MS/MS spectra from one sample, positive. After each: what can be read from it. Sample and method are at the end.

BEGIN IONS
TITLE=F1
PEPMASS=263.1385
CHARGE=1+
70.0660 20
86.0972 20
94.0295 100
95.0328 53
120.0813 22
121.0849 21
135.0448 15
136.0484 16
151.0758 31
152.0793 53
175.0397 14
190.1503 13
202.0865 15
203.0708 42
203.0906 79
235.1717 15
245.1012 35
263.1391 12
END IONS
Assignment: Ion formula probably C14H19N2O3+. It comes off at 10.2 min.

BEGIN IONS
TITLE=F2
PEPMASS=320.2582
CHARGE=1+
86.0972 8 C5H12N+
120.0813 10 C8H10N+
128.1076 14 C7H14NO+
134.0969 5 C9H12N+
156.1025 1 C8H14NO2+
162.0917 2 C10H12NO+
166.0867 8 C9H12NO2+
206.0827 2
225.1604 4
233.1651 1
261.1603 4
264.2073 3
274.1434 3
280.1345 2
292.2030 26
293.2076 2
302.2484 2 C20H32NO+
320.2595 100 precursor
END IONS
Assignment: Likely formula C20H33NO2 ([M+H]+, ion C20H34NO2+). It comes off at 10.2 min.

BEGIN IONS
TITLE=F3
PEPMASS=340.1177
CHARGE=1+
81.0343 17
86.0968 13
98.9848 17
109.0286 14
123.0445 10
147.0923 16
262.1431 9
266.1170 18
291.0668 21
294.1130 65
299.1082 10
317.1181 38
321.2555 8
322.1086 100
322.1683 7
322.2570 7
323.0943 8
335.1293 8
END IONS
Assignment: Precursor loses H2O to 322.1086, CH2O2 to 294.1130. By mass alone: 147.0923 C9H11N2+, 123.0445 C7H7O2+, 109.0286 C6H5O2+, 86.0968 C5H12N+, 81.0343 C5H5O+. It comes off at 10.2 min.

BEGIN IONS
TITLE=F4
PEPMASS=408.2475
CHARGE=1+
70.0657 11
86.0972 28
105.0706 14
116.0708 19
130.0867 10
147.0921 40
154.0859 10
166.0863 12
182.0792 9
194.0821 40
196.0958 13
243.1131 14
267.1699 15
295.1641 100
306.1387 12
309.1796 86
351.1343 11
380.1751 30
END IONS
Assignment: By mass alone: 147.0921 C9H11N2+, 130.0867 C6H12NO2+, 116.0708 C5H10NO2+, 105.0706 C8H9+, 86.0972 C5H12N+, 70.0657 C4H8N+. Commonly read as 86.0972 (leucine or isoleucine immonium), though other structures fit. It comes off at 10.2 min.

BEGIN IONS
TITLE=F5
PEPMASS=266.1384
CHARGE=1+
72.0816 38 C4H10N+
73.0290 8 C3H5O2+
86.0970 10 C5H12N+
96.0452 25 C5H6NO+
147.0922 22
149.1078 12
154.0870 23 C8H12NO2+
177.1028 32
178.0864 17 C10H12NO2+
192.1390 33 C12H18NO+
195.1132 100
220.0971 11 C12H14NO3+
220.1342 71 C13H18NO2+
222.2208 8
238.0858 10
238.1454 15 C13H20NO3+
248.1281 24
266.1392 48 precursor
END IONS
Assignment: Composition C14H20NO4+; not identified further. It comes off at 10.2 min.

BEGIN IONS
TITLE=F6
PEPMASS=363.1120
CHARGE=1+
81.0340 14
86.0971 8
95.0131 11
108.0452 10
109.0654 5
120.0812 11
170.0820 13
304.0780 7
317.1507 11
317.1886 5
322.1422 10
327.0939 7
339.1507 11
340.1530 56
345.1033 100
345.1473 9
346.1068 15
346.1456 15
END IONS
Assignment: Precursor loses H2O to 345.1033. By mass alone: 170.0820 C8H12NO3+, 120.0812 C8H10N+, 109.0654 C7H9O+, 108.0452 C6H6NO+, 95.0131 C5H3O2+, 86.0971 C5H12N+, 81.0340 C5H5O+. It comes off at 10.2 min.

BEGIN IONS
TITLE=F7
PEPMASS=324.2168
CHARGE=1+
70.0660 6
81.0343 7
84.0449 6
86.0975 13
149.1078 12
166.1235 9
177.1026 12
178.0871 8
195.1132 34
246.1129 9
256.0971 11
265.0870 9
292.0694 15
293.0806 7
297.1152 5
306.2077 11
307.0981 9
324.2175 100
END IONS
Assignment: Precursor loses H2O to 306.2077. By mass alone: 166.1235 C10H16NO+, 149.1078 C9H13N2+, 84.0449 C4H6NO+, 81.0343 C5H5O+. Commonly read as 84.0449 (glutamate or glutamine fragment), though other structures fit. It comes off at 10.2 min.

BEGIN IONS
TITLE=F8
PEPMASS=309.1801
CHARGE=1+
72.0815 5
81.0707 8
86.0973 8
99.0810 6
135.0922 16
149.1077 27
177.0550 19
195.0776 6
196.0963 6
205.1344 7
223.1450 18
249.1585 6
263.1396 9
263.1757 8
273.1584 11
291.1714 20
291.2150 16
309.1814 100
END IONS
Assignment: Candidate ion formulas, none certain: C16H25N2O4+ (73% of fragment height). If right, neutral C16H24N2O4, [M+H]+. Under C16H25N2O4+: peaks explained: 291.1714 C16H23N2O3+, 263.1757 C15H23N2O2+, 263.1396 C14H19N2O3+, 223.1450 C12H19N2O2+, 205.1344 C12H17N2O+, 195.0776 C9H11N2O3+, 177.0550 C10H9O3+, 149.1077 C9H13N2+, 135.0922 C8H11N2+, 99.0810 C6H11O+, 86.0973 C5H12N+, 81.0707 C6H9+, 72.0815 C4H10N+. Precursor loses H2O to 291.1714, CH2O2 to 263.1757, C2H6O to 263.1396. It comes off at 10.2 min.

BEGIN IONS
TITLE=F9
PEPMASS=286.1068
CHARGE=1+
70.0659 12 C4H8N+
81.0343 12 C5H5O+
86.0970 17
120.0811 21 C8H10N+
188.1076 84 C12H14NO+
212.0547 13
214.1239 29 C14H16NO+
240.0638 12
240.1027 94 C15H14NO2+
244.0975 80 C14H14NO3+
245.1282 31
246.0704 10
258.1126 64 C15H16NO3+
258.1490 19
264.0804 12
268.0631 12
268.0965 18
286.1086 100 precursor
END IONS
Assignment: Likely formula C16H15NO4 ([M+H]+, ion C16H16NO4+). It comes off at 10.2 min.

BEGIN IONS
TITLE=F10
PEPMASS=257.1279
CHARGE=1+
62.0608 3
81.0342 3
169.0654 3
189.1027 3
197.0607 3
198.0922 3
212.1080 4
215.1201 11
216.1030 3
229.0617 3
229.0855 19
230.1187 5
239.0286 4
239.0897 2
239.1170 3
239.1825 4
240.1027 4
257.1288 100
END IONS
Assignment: Reads as metal adduct ion. It comes off at 10.2 min.

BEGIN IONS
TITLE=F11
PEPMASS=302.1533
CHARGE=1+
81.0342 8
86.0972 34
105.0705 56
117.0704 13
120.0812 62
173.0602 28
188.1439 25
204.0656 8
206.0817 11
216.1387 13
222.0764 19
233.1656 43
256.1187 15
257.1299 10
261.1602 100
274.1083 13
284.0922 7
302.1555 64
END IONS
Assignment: By mass alone: 120.0812 C8H10N+, 117.0704 C9H9+, 105.0705 C8H9+, 86.0972 C5H12N+, 81.0342 C5H5O+. Commonly read as 120.0812 (phenylalanine immonium), 86.0972 (leucine or isoleucine immonium), though other structures fit. It comes off at 10.2 min.

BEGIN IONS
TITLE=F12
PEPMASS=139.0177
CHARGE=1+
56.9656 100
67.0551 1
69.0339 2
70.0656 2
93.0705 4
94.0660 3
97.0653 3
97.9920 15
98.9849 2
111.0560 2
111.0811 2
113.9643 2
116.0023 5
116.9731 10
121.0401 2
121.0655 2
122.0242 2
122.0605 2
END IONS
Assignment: Likely calcium adduct ion: CaC4H7N2O+. It comes off at 10.2 min.

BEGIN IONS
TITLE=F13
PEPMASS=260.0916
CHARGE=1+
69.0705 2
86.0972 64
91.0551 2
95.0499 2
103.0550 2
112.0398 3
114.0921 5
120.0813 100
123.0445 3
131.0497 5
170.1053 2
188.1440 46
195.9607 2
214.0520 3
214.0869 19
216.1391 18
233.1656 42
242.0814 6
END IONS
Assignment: Likely formula C14H13NO4 ([M+H]+, ion C14H14NO4+). It comes off at 10.2 min.

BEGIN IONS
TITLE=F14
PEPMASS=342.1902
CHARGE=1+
70.0660 14 C4H8N+
81.0339 13 C5H5O+
81.0705 14 C6H9+
84.0452 30 C4H6NO+
86.0971 69 C5H12N+
102.0558 32 C4H8NO2+
109.0288 17 C6H5O2+
123.0449 15 C7H7O2+
130.0504 32 C5H8NO3+
147.0921 21
148.0609 73 C5H10NO4+
148.0953 17
184.1339 20 C10H18NO2+
188.0688 91
196.0949 100
230.0809 33
292.0689 26
324.0917 18
END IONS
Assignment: Likely formula C17H27NO6 ([M+H]+, ion C17H28NO6+). It comes off at 10.2 min.

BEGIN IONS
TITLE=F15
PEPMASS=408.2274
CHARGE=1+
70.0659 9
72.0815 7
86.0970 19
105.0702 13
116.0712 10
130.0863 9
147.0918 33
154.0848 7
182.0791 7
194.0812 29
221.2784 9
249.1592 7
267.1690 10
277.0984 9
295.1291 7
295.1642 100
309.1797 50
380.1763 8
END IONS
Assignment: By mass alone: 116.0712 C5H10NO2+, 105.0702 C8H9+, 86.0970 C5H12N+, 72.0815 C4H10N+, 70.0659 C4H8N+. Commonly read as 86.0970 (leucine or isoleucine immonium), though other structures fit. It comes off at 10.2 min.

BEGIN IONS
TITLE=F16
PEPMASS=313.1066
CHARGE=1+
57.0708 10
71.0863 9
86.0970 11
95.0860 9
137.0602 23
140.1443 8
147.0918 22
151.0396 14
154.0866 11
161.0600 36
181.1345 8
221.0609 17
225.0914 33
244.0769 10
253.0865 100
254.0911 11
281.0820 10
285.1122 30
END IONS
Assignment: Candidate ion formulas, none certain: C10H21N2O7S+ (73% of fragment height). Precursor loses CO to 285.1122, C2H4O2 to 253.0865. By mass alone: 154.0866 C8H12NO2+, 147.0918 C9H11N2+, 95.0860 C7H11+, 86.0970 C5H12N+, 71.0863 C5H11+. It comes off at 10.3 min.

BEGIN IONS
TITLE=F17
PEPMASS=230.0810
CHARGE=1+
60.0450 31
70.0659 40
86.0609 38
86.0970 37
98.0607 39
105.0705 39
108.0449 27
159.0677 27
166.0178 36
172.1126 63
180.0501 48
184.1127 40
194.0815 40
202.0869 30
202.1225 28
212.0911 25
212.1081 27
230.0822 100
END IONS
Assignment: Ion formula probably C13H12NO3+. It comes off at 10.2 min.

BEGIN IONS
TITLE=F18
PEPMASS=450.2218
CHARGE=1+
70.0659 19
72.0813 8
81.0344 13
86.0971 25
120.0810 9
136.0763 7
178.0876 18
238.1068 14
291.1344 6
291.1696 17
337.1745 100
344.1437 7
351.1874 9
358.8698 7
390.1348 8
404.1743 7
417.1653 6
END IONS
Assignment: By mass alone: 136.0763 C8H10NO+, 120.0810 C8H10N+, 86.0971 C5H12N+, 72.0813 C4H10N+, 70.0659 C4H8N+. Commonly read as 86.0971 (leucine or isoleucine immonium), 70.0659 (proline immonium), though other structures fit. It comes off at 10.2 min.

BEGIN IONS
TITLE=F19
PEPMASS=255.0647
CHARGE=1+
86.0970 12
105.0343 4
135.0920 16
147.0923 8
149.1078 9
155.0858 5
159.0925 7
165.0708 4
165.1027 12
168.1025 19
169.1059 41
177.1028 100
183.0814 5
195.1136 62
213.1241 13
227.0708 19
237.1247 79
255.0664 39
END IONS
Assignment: Precursor loses CO to 227.0708. By mass alone: 147.0923 C9H11N2+, 135.0920 C8H11N2+, 86.0970 C5H12N+. It comes off at 10.2 min.

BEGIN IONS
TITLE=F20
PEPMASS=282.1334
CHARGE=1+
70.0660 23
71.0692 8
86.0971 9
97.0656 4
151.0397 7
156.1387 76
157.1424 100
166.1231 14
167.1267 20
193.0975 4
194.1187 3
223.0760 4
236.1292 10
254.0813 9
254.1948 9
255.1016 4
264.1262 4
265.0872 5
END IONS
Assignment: Ion formula probably C14H20NO5+. It comes off at 10.2 min.

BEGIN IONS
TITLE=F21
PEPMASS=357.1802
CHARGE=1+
81.0344 16 C5H5O+
109.0652 6 C7H9O+
137.0600 6 C8H9O2+
161.0595 10 C10H9O2+
164.0706 11 C9H10NO2+
179.0348 13 C9H7O4+
198.1131 13 C10H16NO3+
242.1051 11 C14H14N2O2+•
243.1131 8 C14H15N2O2+
257.0563 7 C13H9N2O4+
265.0843 8
297.1130 18 C18H17O4+
307.0596 7
311.1395 8 C18H19N2O3+
325.1068 11
339.0886 8
339.1336 9
357.1835 100 precursor
END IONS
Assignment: Ion formula probably C20H25N2O4+. Another ion of the same compound would help confirm this. It comes off at 10.2 min.

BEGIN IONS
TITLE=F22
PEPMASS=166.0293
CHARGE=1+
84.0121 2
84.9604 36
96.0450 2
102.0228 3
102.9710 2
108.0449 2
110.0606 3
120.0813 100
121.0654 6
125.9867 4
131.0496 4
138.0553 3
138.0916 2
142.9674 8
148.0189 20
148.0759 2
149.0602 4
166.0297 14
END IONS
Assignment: Precursor loses H2O to 148.0189. It comes off at 10.2 min.

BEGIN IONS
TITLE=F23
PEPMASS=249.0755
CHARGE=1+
81.0340 17 C5H5O+
93.0705 18 C7H9+
95.0498 37 C6H7O+
121.0654 23 C8H9O+
149.0602 26 C9H9O2+
159.0810 17 C11H11O+
161.0967 21 C11H13O+
187.0759 16 C12H11O2+
189.0559 22 C11H9O3+
189.0915 30
203.0718 62 C12H11O3+
203.1078 38
204.1030 17
221.1343 22
231.0658 100 C13H11O4+
231.1049 28
231.1411 21
249.0766 38 precursor
END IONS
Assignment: Likely formula C13H12O5 ([M+H]+, ion C13H13O5+). It comes off at 10.2 min.

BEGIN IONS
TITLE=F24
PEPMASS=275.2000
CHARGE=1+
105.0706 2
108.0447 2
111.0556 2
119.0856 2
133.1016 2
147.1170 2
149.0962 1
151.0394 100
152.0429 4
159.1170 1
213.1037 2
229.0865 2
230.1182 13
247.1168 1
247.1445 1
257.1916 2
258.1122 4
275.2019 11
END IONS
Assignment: Ion formula probably C18H27O2+. Another ion of the same compound would help confirm this. Some main peaks are unassigned, so the spectrum may be mixed. It comes off at 10.2 min.

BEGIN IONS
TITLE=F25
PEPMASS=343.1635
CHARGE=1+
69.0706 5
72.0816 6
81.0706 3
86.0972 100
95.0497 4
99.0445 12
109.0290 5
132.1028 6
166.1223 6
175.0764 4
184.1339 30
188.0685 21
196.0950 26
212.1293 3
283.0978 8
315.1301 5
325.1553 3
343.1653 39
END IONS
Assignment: By mass alone: 132.1028 C6H14NO2+, 109.0290 C6H5O2+, 99.0445 C5H7O2+, 86.0972 C5H12N+, 72.0816 C4H10N+. Commonly read as 86.0972 (leucine or isoleucine immonium), though other structures fit. It comes off at 10.2 min.

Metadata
Source given for the study: cereal vinegar sediment (food)
Acquired on: Q Exactive HF-X
This injection: material: cereal vinegar sediment; extract: 80% methanol; method: positive mode, HSS T3, Q Exactive HF-X
Data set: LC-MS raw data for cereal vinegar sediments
